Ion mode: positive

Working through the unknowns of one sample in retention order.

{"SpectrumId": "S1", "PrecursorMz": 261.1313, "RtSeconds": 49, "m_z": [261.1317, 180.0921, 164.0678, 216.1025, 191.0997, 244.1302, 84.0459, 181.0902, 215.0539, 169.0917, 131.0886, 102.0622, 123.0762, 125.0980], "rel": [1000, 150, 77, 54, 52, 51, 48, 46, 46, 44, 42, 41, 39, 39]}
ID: Ion formula C10H22NaO6+; adduct and structure open. Another ion of the same compound would help confirm this.

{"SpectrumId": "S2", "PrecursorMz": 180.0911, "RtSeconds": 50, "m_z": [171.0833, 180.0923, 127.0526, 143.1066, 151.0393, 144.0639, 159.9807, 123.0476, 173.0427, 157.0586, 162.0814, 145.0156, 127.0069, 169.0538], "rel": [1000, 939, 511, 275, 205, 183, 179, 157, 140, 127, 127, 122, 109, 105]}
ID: Losses from the precursor: H2O to 162.0814.

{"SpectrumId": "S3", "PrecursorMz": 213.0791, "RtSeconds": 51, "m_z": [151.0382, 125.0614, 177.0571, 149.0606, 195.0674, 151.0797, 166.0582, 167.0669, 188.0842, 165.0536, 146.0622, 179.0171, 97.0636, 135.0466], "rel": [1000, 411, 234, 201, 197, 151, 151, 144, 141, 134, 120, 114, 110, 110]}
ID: Tentative composition C7H17O5S+. Some main peaks are unassigned, so the spectrum may be mixed.

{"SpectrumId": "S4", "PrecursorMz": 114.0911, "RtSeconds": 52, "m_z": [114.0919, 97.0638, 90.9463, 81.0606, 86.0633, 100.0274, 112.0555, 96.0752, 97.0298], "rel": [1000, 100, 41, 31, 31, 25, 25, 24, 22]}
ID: Ion formula C6H12NO+; adduct and structure open.

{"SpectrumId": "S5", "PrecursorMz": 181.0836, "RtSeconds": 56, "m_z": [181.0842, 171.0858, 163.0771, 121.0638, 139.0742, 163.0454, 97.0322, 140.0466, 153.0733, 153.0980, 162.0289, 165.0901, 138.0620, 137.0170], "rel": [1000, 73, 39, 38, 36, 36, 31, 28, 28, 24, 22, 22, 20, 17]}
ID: Tentative composition C8H14NaO3+. A better scan would help confirm this.

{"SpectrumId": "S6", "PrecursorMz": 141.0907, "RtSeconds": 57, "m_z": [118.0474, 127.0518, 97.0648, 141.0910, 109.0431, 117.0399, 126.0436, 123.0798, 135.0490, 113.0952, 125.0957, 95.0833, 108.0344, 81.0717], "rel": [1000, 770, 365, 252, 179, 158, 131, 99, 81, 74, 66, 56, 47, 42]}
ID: Tentative composition C8H13O2+. Some main peaks are unassigned, so the spectrum may be mixed.

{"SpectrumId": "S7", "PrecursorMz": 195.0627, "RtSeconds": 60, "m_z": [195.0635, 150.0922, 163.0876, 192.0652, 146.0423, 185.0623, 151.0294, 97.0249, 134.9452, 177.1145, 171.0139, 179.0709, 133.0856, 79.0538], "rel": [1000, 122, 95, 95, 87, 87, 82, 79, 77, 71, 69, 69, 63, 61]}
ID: Tentative composition C8H12NaO4+. A better scan would help confirm this.

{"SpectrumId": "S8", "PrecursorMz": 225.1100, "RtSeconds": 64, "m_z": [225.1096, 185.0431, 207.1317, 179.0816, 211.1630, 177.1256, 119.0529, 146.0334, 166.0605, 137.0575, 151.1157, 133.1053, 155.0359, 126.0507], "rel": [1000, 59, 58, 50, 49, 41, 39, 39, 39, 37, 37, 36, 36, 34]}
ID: Tentative composition C10H18NaO4+. A better scan would help confirm this.

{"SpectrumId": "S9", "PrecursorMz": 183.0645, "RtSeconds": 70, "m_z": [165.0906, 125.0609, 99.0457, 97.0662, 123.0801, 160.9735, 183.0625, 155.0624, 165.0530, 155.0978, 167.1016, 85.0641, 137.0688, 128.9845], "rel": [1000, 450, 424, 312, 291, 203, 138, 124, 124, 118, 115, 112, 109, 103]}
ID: Tentative composition C9H11O4+. A better scan would help confirm this.

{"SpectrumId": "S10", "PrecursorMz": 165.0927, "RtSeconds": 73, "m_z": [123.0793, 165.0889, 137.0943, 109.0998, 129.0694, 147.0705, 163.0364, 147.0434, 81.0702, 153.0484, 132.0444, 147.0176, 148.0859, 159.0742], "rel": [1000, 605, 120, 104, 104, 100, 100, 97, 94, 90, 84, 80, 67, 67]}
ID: Low-mass fragments fit 81.0702 C6H9+.

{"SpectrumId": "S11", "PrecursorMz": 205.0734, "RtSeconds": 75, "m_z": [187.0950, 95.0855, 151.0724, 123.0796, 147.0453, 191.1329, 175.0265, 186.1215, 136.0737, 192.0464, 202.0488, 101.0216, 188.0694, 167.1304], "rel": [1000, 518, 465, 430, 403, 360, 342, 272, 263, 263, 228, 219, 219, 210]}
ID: Low-mass fragments fit 95.0855 C7H11+.

{"SpectrumId": "S12", "PrecursorMz": 218.1398, "RtSeconds": 77, "m_z": [183.1008, 201.1097, 99.0416, 199.0993, 165.1178, 165.0959, 202.1140, 158.0344, 168.0381, 155.1060, 181.0843, 199.0123, 95.0475, 98.9888], "rel": [1000, 141, 132, 74, 66, 63, 63, 60, 55, 53, 53, 53, 46, 46], "label": ["C10H15O3+ (H2O + NH3 lost)", "", "", "", "", "", "", "", "", "C9H15O2+ (CH5NO2 lost)", "", "", "", ""]}
ID: Ion C10H20NO4+, likely [M+NH4]+ of C10H16O4; structure open. A better scan would help confirm this.
Ranked candidates for C10H16O4 [M+NH4]+: 6,9-dioxo-decanoic acid, CC(=O)CCC(=O)CCCCC(=O)O (0.05); 2-[1-(carboxymethyl)cyclohexyl]acetic acid, O=C(O)CC1(CC(=O)O)CCCCC1 (0.03); CC12CCC3(C)C(C)(OOC3(C)O1)O2 (0.03); not listed (0.89)

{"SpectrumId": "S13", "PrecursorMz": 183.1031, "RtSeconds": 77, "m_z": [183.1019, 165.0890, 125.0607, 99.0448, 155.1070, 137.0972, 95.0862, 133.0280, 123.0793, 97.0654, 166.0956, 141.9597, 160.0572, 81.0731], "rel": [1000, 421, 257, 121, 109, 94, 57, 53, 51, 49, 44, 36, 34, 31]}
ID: Losses from the precursor: CO to 155.1070, CH2O2 to 137.0972. Low-mass fragments fit 155.1070 C9H15O2+.

{"SpectrumId": "S14", "PrecursorMz": 423.1986, "RtSeconds": 80, "m_z": [223.0938, 291.0873, 225.1125, 139.0386, 224.0997, 207.0666, 123.0440, 387.0569], "rel": [1000, 378, 300, 208, 130, 62, 50, 42], "label": ["C10H16NaO4+", "", "C12H17O4+", "C7H7O3+", "", "", "C7H7O2+", ""]}
ID: Tentative composition C20H32NaO8+. A better scan would help confirm this.

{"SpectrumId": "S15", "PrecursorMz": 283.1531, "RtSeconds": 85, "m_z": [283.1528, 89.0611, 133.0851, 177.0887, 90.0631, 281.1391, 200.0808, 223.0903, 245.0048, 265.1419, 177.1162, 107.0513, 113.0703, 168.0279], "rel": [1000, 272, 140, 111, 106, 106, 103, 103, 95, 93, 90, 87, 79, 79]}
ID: Ion formula C15H23O5+; adduct and structure open. A better scan would help confirm this.

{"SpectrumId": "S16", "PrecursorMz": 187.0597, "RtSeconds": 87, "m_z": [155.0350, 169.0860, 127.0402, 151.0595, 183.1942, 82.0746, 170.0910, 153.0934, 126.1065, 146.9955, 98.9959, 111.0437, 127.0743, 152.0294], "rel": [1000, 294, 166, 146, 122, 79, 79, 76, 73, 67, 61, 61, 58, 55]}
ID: Tentative composition C8H11O5+.

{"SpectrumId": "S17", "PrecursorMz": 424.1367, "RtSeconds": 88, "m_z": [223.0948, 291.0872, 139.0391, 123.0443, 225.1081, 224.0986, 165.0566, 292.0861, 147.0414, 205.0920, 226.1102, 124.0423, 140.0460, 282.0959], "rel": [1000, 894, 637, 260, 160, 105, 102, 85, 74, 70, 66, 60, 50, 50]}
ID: Low-mass fragments fit 139.0391 C7H7O3+, 123.0443 C7H7O2+.

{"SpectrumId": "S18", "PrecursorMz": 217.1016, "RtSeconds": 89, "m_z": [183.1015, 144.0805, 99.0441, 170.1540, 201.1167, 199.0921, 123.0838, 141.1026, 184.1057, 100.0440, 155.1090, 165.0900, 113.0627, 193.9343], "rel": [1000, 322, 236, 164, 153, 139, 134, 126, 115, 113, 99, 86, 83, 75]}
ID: Low-mass fragments fit 141.1026 C7H13N2O+, 99.0441 C5H7O2+.

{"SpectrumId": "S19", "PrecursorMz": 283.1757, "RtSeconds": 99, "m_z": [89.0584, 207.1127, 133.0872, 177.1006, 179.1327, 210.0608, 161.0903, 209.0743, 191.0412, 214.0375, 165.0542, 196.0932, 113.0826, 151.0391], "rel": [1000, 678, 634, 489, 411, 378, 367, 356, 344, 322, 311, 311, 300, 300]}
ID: Ion formula C12H27O7+; adduct and structure open. A better scan would help confirm this.

{"SpectrumId": "S20", "PrecursorMz": 305.1573, "RtSeconds": 101, "m_z": [305.1578, 137.0594, 138.0615, 159.0742, 194.0804, 285.1119, 303.0859, 251.0961, 151.0677], "rel": [1000, 519, 57, 32, 30, 28, 27, 23, 21], "label": ["C12H26NaO7+ precursor", "C8H9O2+", "", "", "", "", "", "", ""]}
ID: [M+Na]+ of C12H26O7; best candidate, uncertain: Hexaethylene glycol, OCCOCCOCCOCCOCCOCCO. Another ion of the same compound would help confirm this.

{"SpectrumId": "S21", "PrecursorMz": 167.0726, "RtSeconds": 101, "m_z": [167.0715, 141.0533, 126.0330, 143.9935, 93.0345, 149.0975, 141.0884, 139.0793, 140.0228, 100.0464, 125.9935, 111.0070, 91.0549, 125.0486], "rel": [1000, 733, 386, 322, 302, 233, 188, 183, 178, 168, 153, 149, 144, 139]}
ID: Unassigned.

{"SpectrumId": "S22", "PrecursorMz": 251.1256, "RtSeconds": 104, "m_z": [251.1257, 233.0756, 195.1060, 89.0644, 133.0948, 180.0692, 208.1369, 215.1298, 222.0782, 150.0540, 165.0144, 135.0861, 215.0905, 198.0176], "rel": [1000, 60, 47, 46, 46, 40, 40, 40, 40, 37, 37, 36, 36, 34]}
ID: Tentative composition C12H20NaO4+. A better scan would help confirm this.

{"SpectrumId": "S23", "PrecursorMz": 197.0812, "RtSeconds": 109, "m_z": [197.0804, 151.0384, 179.0710, 139.0752, 125.0614, 181.0834, 152.0405, 151.0728, 137.0977, 106.0579, 118.0102, 163.0692, 111.0802, 93.0713], "rel": [1000, 814, 165, 133, 116, 109, 88, 77, 61, 49, 49, 48, 45, 43], "label": ["C10H13O4+ precursor", "C8H7O3+ (C2H6O lost)", "", "C8H11O2+ (C2H2O2 lost)", "", "", "", "", "", "", "", "", "C7H11O+ (C3H2O3 lost)", ""]}
ID: Ion C10H13O4+, likely [M+H]+ of C10H12O4; structure open. Class: Organooxygen compounds. A better scan would help confirm this.
Ranked candidates for C10H12O4 [M+H]+: beta-Hydroxypropiovanillone, COc1cc(C(=O)CCO)ccc1O (0.11); not listed (0.89)

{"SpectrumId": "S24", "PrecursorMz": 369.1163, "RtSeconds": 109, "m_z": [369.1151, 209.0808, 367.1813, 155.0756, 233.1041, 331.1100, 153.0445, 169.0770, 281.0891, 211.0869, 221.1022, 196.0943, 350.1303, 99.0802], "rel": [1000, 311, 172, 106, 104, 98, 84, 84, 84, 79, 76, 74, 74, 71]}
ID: Tentative composition C15H22NaO9+. A better scan would help confirm this.

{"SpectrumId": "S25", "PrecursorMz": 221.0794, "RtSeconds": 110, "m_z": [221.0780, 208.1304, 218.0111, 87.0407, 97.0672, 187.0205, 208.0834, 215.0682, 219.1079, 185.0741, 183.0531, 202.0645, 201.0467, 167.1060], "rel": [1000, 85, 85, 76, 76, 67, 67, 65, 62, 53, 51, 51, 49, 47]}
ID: Tentative composition C10H14NaO4+. A better scan would help confirm this.

{"SpectrumId": "S26", "PrecursorMz": 317.1237, "RtSeconds": 111, "m_z": [197.0798, 209.0815, 182.0581, 281.1021, 194.0586, 251.0916, 185.0812, 195.0657, 167.0729, 263.0917, 170.0555, 227.0933, 178.0626, 171.0635], "rel": [1000, 757, 521, 472, 442, 299, 197, 184, 179, 163, 145, 141, 136, 131], "label": ["C10H13O4+", "C11H13O4+", "", "C14H17O6+ (2 H2O lost)", "", "C13H15O5+ (CH6O3 lost)", "C9H13O4+", "C10H11O4+", "", "C14H15O5+ (3 H2O lost)", "", "", "C10H10O3+•", ""]}
ID: Ion C14H21O8+, likely [M+H]+ of C14H20O8; structure open.

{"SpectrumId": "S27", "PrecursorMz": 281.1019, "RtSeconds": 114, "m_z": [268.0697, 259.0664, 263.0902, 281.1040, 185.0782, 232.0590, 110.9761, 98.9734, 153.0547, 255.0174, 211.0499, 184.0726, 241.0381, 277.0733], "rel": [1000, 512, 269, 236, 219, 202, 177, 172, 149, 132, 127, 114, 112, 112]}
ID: Tentative composition C14H17O6+. A better scan would help confirm this. Some main peaks are unassigned, so the spectrum may be mixed.

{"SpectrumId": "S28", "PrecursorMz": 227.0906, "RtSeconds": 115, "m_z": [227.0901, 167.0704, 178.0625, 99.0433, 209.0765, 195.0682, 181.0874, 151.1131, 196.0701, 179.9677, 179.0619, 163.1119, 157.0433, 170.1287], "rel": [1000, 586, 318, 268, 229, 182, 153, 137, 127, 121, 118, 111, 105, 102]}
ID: Ion formula C11H15O5+; adduct and structure open. A better scan would help confirm this.

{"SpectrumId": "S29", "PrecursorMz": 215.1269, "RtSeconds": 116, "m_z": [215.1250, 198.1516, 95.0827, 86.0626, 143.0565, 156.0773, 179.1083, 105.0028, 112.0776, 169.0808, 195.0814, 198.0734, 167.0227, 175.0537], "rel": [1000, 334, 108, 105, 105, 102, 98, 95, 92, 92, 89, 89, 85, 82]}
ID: No annotation.
